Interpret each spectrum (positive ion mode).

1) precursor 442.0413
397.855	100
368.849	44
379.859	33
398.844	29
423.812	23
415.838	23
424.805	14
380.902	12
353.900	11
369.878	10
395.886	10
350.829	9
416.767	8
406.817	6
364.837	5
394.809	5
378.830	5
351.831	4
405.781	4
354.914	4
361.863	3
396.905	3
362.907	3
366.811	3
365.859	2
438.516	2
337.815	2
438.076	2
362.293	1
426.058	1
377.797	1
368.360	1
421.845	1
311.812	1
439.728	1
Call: Likely inorganic or metal-containing ion. Estimated probability 0.65. tR 195 s.

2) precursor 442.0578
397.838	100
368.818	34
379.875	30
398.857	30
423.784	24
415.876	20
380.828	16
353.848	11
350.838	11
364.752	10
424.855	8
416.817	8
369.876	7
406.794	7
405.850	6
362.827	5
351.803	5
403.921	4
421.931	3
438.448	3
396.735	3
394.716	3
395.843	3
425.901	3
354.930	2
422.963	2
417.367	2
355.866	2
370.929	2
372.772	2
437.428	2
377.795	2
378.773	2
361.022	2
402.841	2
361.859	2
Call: Likely inorganic or metal-containing ion. Estimated probability 0.65. tR 201 s.

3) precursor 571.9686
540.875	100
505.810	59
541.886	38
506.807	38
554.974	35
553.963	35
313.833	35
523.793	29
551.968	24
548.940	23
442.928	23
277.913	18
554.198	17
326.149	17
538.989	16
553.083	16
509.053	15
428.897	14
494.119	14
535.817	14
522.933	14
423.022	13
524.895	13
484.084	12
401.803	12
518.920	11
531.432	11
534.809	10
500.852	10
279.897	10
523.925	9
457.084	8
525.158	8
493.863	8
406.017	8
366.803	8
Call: Likely inorganic or metal-containing ion. Estimated probability 0.65. tR 208 s.

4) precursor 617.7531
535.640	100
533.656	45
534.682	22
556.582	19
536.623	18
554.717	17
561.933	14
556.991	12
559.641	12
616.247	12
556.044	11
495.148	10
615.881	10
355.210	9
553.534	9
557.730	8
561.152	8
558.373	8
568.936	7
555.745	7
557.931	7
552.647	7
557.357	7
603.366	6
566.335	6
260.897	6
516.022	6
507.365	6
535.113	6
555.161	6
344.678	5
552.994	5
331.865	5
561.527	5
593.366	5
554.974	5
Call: Likely inorganic or metal-containing ion. Estimated probability 0.65. tR 1082 s.

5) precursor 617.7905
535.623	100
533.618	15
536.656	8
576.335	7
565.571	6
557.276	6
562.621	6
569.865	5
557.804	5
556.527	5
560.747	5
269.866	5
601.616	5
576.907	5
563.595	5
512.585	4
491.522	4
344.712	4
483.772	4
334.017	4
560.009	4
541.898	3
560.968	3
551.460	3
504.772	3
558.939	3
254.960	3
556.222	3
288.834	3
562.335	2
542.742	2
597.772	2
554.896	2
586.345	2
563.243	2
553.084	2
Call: Likely inorganic or metal-containing ion. Estimated probability 0.65. tR 1089 s.

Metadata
Species: Fungi
Acquired on: amaZon X
Preparation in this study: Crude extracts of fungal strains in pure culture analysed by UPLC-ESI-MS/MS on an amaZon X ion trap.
Setting: root endosphere isolate
Material: crude extract of pure fungal culture
Method: UPLC-ESI-MS/MS, amaZon X
Title: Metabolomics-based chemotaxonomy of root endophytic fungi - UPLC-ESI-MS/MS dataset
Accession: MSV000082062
